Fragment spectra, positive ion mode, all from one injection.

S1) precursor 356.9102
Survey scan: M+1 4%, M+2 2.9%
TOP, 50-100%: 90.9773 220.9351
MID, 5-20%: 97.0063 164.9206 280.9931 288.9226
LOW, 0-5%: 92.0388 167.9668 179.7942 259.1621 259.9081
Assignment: Likely inorganic or metal-containing ion. A better scan would help confirm this. Estimated probability 0.78. Retention time: 2070 s. Energy setting: 27.5.

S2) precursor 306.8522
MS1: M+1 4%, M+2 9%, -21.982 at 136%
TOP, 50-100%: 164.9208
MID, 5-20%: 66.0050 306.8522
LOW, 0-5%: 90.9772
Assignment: Likely inorganic or metal-containing ion. Estimated probability 0.80. Retention time: 2075 s. Energy setting: 27.5.

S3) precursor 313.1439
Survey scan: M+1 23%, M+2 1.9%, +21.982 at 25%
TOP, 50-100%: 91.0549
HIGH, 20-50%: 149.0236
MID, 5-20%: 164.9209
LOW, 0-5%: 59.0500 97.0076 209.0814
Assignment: [M+H]+ of C19H20O4; probably Benzyl butyl phthalate, CCCCOC(=O)c1ccccc1C(=O)OCc1ccccc1 or a near isomer. Likely class: Benzene and substituted derivatives. Estimated probability 0.82. Retention time: 2070 s. Energy setting: 27.5.
Possible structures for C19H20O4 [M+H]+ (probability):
  0.82 Benzyl butyl phthalate, CCCCOC(=O)c1ccccc1C(=O)OCc1ccccc1
  0.18 none of these
Fragment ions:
  91.0549: C7H7+
  149.0236: C8H5O3+
  209.0814: C11H13O4+

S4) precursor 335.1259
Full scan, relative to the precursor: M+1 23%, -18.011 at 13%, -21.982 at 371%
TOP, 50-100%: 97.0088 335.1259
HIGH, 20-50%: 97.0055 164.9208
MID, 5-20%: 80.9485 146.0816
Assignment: Ion formula C19H20NaO4+; adduct and structure open. Another ion of the same compound would help confirm this. Retention time: 2076 s. Energy setting: 27.5.

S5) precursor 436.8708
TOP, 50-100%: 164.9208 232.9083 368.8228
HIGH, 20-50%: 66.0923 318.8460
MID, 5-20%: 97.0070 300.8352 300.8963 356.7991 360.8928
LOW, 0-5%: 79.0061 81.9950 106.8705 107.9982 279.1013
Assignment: Likely inorganic or metal-containing ion. Estimated probability 0.80. The spectrum may be mixed. Retention time: 2074 s. Energy setting: 27.5.

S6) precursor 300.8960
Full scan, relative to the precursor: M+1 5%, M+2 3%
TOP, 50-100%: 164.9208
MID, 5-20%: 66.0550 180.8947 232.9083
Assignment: Likely inorganic or metal-containing ion. Estimated probability 0.80. Retention time: 2070 s. Energy setting: 27.5.

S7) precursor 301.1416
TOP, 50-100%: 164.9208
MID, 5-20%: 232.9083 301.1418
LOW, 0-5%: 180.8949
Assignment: Ion formula C16H22NaO4+; adduct and structure open. Another ion of the same compound would help confirm this. Much of the strong signal is not assigned to this ion. The spectrum may be mixed. Retention time: 2073 s. Energy setting: 27.5.

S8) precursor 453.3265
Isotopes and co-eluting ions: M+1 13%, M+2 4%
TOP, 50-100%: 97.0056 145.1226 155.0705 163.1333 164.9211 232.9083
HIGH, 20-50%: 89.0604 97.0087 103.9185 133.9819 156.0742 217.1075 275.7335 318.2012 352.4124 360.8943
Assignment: Ion formula C22H46NO8+; adduct and structure open. The selected precursor is its M+1 isotope peak. Retention time: 2072 s. Energy setting: 27.5.

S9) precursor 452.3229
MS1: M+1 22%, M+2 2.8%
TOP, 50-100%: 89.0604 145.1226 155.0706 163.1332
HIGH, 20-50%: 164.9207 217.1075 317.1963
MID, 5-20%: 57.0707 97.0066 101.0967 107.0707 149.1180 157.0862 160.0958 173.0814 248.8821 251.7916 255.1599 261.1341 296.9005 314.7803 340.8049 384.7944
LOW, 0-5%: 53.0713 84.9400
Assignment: Tentatively Bis[2-(2-butoxyethoxy)ethyl] hexandioate, CCCCOCCOCCOC(=O)CCCCC(=O)OCCOCCOCCCC (C22H42O8, [M+NH4]+). Estimated probability 0.69. Retention time: 2070 s. Energy setting: 27.5.
Possible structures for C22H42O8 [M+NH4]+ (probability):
  0.69 Bis[2-(2-butoxyethoxy)ethyl] hexandioate, CCCCOCCOCCOC(=O)CCCCC(=O)OCCOCCOCCCC
  0.31 none of these
Fragment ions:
  57.0707: C4H9+
  89.0604: C4H9O2+
  101.0967: C6H13O+
  107.0707: C4H11O3+
  145.1226: C8H17O2+
  149.1180: C7H17O3+
  155.0706: C8H11O3+
  157.0862: C8H13O3+
  163.1332: C8H19O3+
  173.0814: C8H13O4+
  217.1075: C10H17O5+

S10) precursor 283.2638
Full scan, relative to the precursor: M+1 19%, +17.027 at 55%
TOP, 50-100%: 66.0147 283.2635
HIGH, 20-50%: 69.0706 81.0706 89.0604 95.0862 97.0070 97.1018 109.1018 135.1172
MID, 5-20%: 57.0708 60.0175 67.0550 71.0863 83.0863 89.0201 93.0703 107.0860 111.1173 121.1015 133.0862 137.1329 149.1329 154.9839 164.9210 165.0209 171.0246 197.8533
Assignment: Ion C18H35O2+, likely [M+H]+ of C18H34O2; structure open. Estimated probability 0.88. Retention time: 2070 s. Energy setting: 27.5.
Fragment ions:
  57.0708: C4H9+
  67.0550: C5H7+
  69.0706: C5H9+
  71.0863: C5H11+
  81.0706: C6H9+
  83.0863: C6H11+
  93.0703: C7H9+
  95.0862: C7H11+
  97.1018: C7H13+
  107.0860: C8H11+
  109.1018: C8H13+
  111.1173: C8H15+
  121.1015: C9H13+
  135.1172: C10H15+
  137.1329: C10H17+
  149.1329: C11H17+
  283.2635: C18H35O2+ precursor

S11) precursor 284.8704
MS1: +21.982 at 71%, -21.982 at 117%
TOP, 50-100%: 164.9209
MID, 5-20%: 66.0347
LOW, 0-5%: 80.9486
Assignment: Likely inorganic or metal-containing ion. Estimated probability 0.80. Retention time: 2072 s. Energy setting: 27.5.

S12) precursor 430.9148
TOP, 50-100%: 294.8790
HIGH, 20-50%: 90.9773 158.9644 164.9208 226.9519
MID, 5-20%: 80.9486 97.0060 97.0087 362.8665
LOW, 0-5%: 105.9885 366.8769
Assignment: Likely inorganic or metal-containing ion. Estimated probability 0.80. The spectrum may be mixed. Retention time: 2071 s. Energy setting: 27.5.

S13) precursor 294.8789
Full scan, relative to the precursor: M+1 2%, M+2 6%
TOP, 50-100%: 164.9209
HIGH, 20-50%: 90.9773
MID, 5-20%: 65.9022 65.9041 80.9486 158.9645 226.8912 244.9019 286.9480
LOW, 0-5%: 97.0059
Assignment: Likely inorganic or metal-containing ion. Estimated probability 0.80. Retention time: 2073 s. Energy setting: 27.5.

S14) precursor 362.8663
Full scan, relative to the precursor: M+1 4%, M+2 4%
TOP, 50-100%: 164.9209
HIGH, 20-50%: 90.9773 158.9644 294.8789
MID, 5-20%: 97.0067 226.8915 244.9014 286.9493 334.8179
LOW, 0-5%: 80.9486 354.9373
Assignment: Likely inorganic or metal-containing ion. Estimated probability 0.80. Retention time: 2073 s. Energy setting: 27.5.

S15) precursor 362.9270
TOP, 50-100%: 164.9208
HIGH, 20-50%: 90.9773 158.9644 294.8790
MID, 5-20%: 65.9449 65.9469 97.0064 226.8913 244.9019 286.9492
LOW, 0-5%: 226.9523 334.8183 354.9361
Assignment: Likely inorganic or metal-containing ion. Estimated probability 0.80. The spectrum may be mixed. Retention time: 2071 s. Energy setting: 27.5.

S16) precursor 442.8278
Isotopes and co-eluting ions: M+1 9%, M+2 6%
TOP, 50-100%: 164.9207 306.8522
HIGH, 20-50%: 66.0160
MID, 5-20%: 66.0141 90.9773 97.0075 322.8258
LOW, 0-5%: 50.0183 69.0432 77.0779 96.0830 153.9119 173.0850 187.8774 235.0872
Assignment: Likely inorganic or metal-containing ion. Estimated probability 0.80. Retention time: 2074 s. Energy setting: 27.5.

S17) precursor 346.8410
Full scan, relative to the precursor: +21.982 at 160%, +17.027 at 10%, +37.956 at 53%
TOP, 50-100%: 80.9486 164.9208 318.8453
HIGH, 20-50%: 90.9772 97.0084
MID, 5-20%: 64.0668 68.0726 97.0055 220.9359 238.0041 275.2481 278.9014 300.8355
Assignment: Likely inorganic or metal-containing ion. Estimated probability 0.80. Retention time: 2074 s. Energy setting: 27.5.

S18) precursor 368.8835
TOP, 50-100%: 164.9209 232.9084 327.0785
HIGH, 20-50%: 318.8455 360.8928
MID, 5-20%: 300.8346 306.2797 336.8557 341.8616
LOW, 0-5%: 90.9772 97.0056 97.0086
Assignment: Likely inorganic or metal-containing ion. Estimated probability 0.80. The spectrum may be mixed. Retention time: 2070 s. Energy setting: 27.5.

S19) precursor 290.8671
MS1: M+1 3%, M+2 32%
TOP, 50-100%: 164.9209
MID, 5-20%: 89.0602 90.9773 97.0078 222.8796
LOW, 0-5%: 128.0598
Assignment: Likely inorganic or metal-containing ion. Estimated probability 0.80. Retention time: 2074 s. Energy setting: 27.5.

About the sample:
Source: Homo sapiens
Instrument: Thermo Q Exactive Orbitrap
Sample: material: Adipocyte spheroids; extract: ACN phase; strain: TERT-hWA; treatment: adipogenic differentiation cocktail; method: ACN phase; reversed phase C18; positive mode; time: day 0
Title: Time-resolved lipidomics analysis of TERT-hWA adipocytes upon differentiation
